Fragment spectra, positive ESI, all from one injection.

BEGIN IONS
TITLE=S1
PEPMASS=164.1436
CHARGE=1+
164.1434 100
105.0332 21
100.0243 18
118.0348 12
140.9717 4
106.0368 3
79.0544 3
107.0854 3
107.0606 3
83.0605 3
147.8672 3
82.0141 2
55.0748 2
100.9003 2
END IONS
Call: Ion formula probably C11H18N+. Another ion of the same compound would help confirm this. Eluted at 4.1 min.

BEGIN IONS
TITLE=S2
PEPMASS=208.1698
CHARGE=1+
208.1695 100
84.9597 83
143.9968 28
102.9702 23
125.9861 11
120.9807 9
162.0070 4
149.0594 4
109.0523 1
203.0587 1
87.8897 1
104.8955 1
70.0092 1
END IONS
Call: Ion formula probably C13H22NO+. A better scan would help confirm this. Some main peaks are unassigned, so the spectrum may be mixed. Eluted at 4.1 min.

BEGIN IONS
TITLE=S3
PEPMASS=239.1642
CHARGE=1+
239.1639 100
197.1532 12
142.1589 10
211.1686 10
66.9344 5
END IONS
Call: Ion formula probably C14H23O3+. Estimated probability 0.88. Eluted at 4.2 min.
Chance of each structure for C14H22O3 [M+H]+: 6-oxododec-7-ynyl acetate, CCCCC#CC(=O)CCCCCOC(C)=O: 0.27; 3,3-dimethylpent-4-enoyl 3,3-dimethylpent-4-enoate, C=CC(C)(C)CC(=O)OC(=O)CC(C)(C)C=C: 0.06; CC(=O)C12CCC(C1)C(C)(C)C1(C2)OCCO1: 0.04; none of these: 0.63
Peak assignments: 239.1639 = C14H23O3+ (precursor); 211.1686 = C13H23O2+ (loss of CO); 197.1532 = C12H21O2+ (loss of C2H2O)

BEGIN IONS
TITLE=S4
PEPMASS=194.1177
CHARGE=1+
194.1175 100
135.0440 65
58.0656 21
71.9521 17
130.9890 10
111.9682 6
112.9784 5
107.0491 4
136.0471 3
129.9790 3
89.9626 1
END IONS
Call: Likely formula C11H16NO2 ([M]+, ion C11H16NO2+). Estimated probability 0.81. Eluted at 4.2 min.
Chance of each structure for C11H16NO2 [M]+: (4-carboxyphenyl)methyl-trimethylazanium, C[N+](C)(C)Cc1ccc(C(=O)O)cc1: 0.48; (3-carboxyphenyl)methyl-trimethylazanium, C[N+](C)(C)Cc1cccc(C(=O)O)c1: 0.03; none of these: 0.49
Peak assignments: 194.1175 = C11H16NO2+ (precursor); 135.0440 = C8H7O2+ (loss of C3H9N); 107.0491 = C7H7O+ (loss of C4H9NO); 58.0656 = C3H8N+ (loss of C8H8O2)

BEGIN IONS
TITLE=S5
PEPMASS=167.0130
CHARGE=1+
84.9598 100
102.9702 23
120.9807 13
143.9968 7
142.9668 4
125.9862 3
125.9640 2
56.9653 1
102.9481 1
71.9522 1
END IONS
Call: Reads as inorganic or metal-containing ion. Estimated probability 0.80. Eluted at 4.3 min.

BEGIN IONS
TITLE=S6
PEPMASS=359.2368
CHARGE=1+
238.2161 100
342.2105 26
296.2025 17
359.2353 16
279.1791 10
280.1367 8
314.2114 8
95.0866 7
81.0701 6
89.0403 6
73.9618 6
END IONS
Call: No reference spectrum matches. Formula candidates: C18H35N2O3S+, score 0.47. Neutral losses: NH3 to 342.2105. Small ions: 81.0701 C6H9+. Eluted at 4.3 min.

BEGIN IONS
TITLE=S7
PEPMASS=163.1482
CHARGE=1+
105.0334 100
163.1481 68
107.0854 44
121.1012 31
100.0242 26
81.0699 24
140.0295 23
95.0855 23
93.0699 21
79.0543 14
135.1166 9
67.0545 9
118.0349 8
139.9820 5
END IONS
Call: Ion formula C12H19+; adduct and structure open. Possibly formed in the source. Estimated probability 0.99. Eluted at 4.3 min.
Peak assignments: 163.1481 = C12H19+ (precursor); 135.1166 = C10H15+ (loss of C2H4); 121.1012 = C9H13+ (loss of C3H6); 107.0854 = C8H11+ (loss of C4H8); 95.0855 = C7H11+ (loss of C5H8); 93.0699 = C7H9+ (loss of C5H10); 81.0699 = C6H9+ (loss of C6H10); 79.0543 = C6H7+ (loss of C6H12); 67.0545 = C5H7+ (loss of C7H12)

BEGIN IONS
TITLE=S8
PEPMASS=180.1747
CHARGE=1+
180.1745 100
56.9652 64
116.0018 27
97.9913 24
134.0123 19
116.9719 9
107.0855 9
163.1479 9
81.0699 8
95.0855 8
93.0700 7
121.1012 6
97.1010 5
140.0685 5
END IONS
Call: Ion formula C12H22N+; adduct and structure open. Another ion of the same compound would help confirm this. Some main peaks are unassigned, so the spectrum may be mixed. Eluted at 4.3 min.

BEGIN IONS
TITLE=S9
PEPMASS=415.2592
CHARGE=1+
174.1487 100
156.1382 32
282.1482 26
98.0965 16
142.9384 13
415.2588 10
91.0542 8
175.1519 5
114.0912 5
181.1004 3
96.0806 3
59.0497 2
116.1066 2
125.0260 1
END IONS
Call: Ion formula probably C24H35N2O4+. A better scan would help confirm this. Estimated probability 0.69. Eluted at 4.3 min.
Peak assignments: 415.2588 = C24H35N2O4+ (precursor); 282.1482 = C18H20NO2+ (loss of C6H15NO2); 174.1487 = C9H20NO2+; 156.1382 = C9H18NO+; 114.0912 = C6H12NO+; 98.0965 = C6H12N+; 91.0542 = C7H7+

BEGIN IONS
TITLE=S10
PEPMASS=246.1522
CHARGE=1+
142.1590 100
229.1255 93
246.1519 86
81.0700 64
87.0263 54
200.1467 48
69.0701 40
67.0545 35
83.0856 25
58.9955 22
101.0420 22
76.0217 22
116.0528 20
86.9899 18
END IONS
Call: [M+H]+ of C12H23NO2S, probably 2-octyl-1,3-thiazolidine-4-carboxylic acid, CCCCCCCCC1NC(C(=O)O)CS1. Class: Carboxylic acids and derivatives. Estimated probability 0.70. Eluted at 4.3 min.
Chance of each structure for C12H23NO2S [M+H]+: 2-octyl-1,3-thiazolidine-4-carboxylic acid, CCCCCCCCC1NC(C(=O)O)CS1: 0.70; none of these: 0.30
Peak assignments: 246.1519 = C12H24NO2S+ (precursor); 229.1255 = C12H21O2S+ (loss of NH3); 200.1467 = C11H22NS+ (loss of CH2O2); 142.1590 = C9H20N+ (loss of C3H4O2S); 116.0528 = C5H10NS+ (loss of C7H14O2); 101.0420 = C5H9S+ (loss of C7H15NO2); 87.0263 = C4H7S+ (loss of C8H17NO2); 86.9899 = C3H3OS+ (loss of C9H21NO); 83.0856 = C6H11+ (loss of C6H13NO2S); 81.0700 = C6H9+ (loss of C6H15NO2S); 76.0217 = C2H6NS+ (loss of C10H18O2); 69.0701 = C5H9+ (loss of C7H15NO2S); 67.0545 = C5H7+ (loss of C7H17NO2S); 58.9955 = C2H3S+ (loss of C10H21NO2)

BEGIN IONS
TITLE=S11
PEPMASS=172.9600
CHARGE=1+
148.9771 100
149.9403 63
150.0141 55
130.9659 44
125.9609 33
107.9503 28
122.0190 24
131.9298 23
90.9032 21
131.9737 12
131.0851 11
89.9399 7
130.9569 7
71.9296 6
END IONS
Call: Reads as inorganic or metal-containing ion. Estimated probability 0.80. Eluted at 4.3 min.

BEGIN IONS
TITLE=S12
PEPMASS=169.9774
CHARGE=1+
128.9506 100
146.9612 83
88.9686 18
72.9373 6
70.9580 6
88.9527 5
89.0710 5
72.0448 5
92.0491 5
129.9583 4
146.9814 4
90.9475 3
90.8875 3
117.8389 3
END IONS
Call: Reads as inorganic or metal-containing ion. Estimated probability 0.80. Eluted at 4.4 min.

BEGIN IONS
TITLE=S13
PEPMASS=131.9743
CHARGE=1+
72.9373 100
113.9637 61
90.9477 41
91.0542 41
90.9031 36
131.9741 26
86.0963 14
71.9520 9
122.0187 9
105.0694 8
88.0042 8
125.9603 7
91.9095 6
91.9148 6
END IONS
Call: Reads as inorganic or metal-containing ion. Estimated probability 0.80. Eluted at 4.4 min.

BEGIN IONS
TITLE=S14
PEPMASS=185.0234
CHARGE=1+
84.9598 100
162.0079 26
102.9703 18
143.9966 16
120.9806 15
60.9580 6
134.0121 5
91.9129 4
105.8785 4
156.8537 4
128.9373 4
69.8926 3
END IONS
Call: Probably not a sample metabolite as such: calcium adduct ion, CaC5H9N2O3+. Estimated probability 0.93. Eluted at 4.4 min.

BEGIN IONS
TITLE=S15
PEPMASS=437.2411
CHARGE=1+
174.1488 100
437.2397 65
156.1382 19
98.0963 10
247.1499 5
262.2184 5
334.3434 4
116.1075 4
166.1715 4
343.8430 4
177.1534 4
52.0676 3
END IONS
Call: Ion formula probably C24H34N2NaO4+. Another ion of the same compound would help confirm this. Estimated probability 0.68. Eluted at 4.4 min.
Peak assignments: 437.2397 = C24H34N2NaO4+ (precursor); 174.1488 = C9H20NO2+; 156.1382 = C9H18NO+; 116.1075 = C6H14NO+; 98.0963 = C6H12N+

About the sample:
Source: Homo sapiens
Acquired on: Q Exactive
Study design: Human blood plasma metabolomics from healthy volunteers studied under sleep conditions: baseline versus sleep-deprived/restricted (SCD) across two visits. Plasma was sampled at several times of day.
Sampling clock time: 17:20
Extract: methanol-water (4:1)
Material: blood plasma
Clinical group: sleep deprivation
Time: Visit2
Method: C18 positive mode Q Exactive
Study: ONR Primary - Human-Plasma
Keywords: GNPS, metabolomics, sleep, humans
